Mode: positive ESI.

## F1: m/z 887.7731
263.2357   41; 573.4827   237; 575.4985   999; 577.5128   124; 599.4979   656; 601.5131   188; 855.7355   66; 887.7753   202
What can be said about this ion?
Ion formula probably C55H103N2O6+. Another ion of the same compound would help confirm this. Estimated probability 0.69. tR 10.2 min.
Annotated peaks: m/z 263.2357 C18H31O+; m/z 577.5128 C32H69N2O6+; m/z 887.7753 C55H103N2O6+ precursor

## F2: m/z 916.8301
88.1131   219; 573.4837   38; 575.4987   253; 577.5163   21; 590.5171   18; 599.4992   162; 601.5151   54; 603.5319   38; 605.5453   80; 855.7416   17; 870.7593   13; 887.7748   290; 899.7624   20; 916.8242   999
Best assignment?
Ion formula probably C58H110NO6+. tR 10.2 min.

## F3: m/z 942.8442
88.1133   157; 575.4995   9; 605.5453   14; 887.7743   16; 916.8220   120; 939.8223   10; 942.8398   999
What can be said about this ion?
Ion formula probably C60H112NO6+. This scan alone may not settle the call. tR 10.2 min.

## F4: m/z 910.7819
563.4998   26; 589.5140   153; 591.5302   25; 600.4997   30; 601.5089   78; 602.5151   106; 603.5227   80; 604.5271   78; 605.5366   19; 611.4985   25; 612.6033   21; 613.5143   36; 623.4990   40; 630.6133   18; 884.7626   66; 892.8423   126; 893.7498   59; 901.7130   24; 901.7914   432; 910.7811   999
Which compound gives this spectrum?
Ion formula probably C58H104NO6+. tR 10.3 min.

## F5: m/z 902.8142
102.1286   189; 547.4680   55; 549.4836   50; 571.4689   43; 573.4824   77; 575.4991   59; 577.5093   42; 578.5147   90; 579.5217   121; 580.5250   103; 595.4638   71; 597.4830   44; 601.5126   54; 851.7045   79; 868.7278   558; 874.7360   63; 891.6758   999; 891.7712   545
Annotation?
Ion formula probably C57H108NO6+. tR 10.0 min.

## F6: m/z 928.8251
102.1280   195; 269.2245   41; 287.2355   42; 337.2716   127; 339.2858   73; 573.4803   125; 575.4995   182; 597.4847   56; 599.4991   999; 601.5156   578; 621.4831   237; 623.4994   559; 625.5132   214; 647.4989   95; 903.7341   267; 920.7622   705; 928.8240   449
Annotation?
Ion formula probably C59H110NO6+. tR 10.0 min.

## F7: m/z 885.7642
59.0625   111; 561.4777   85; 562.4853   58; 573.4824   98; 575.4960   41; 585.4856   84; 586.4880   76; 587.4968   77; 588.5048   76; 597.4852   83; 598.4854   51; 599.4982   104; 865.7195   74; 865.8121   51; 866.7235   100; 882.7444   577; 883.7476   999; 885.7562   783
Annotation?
The ion is C55H101N2O6+. Another ion of the same compound would help confirm this. tR 10.0 min.

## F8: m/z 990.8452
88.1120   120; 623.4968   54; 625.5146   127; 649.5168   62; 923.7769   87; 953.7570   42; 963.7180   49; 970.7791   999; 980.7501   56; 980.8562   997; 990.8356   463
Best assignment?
Ion formula probably C64H112NO6+. This scan alone may not settle the call. Some main peaks are unassigned, so the spectrum may be mixed. tR 10.2 min.

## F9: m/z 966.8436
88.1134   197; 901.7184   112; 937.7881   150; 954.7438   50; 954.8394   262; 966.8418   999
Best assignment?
Ion formula probably C62H112NO6+. This scan alone may not settle the call. tR 10.1 min.

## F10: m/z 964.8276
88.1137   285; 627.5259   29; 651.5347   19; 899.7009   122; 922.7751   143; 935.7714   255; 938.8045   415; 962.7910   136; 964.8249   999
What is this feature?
Ion formula probably C62H110NO6+. This scan alone may not settle the call. Some main peaks are unassigned, so the spectrum may be mixed. tR 9.9 min.

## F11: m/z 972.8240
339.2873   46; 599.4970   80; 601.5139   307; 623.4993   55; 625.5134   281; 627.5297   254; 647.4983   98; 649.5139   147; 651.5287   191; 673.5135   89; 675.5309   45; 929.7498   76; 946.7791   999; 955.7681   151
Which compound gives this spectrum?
Ion formula probably C58H111NNaO8+. Another ion of the same compound would help confirm this. tR 10.2 min.

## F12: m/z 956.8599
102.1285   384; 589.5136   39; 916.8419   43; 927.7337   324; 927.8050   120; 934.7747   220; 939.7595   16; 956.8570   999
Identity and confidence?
Ion formula probably C61H114NO6+. tR 10.3 min.

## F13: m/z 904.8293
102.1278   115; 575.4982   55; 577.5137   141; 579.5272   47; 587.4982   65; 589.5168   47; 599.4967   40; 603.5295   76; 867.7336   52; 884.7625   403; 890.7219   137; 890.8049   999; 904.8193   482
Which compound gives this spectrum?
The ion is C57H110NO6+. This scan alone may not settle the call. tR 10.2 min.

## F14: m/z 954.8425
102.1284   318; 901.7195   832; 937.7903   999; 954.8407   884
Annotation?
Ion formula probably C61H112NO6+. This scan alone may not settle the call. Some main peaks are unassigned, so the spectrum may be mixed. tR 10.1 min.

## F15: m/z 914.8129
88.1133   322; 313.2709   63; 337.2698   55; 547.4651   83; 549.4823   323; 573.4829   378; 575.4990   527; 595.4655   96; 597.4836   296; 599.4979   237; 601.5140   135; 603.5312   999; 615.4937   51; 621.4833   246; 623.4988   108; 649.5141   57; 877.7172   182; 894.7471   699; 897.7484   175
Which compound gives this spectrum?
Ion formula probably C58H108NO6+. tR 10.0 min.
Annotated peaks: m/z 313.2709 C19H37O3+; m/z 549.4823 C35H65O4+; m/z 573.4829 C37H65O4+; m/z 575.4990 C37H67O4+; m/z 599.4979 C39H67O4+; m/z 601.5140 C39H69O4+; m/z 603.5312 C39H71O4+; m/z 615.4937 C39H67O5+

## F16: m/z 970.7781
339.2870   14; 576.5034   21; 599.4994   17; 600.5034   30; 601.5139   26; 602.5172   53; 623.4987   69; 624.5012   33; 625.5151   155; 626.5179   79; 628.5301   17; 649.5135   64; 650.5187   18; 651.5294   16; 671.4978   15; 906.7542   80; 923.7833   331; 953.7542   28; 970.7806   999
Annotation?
Ion formula probably C63H104NO6+. tR 10.2 min.

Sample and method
Species: Homo sapiens
Material: plasma
Dataset: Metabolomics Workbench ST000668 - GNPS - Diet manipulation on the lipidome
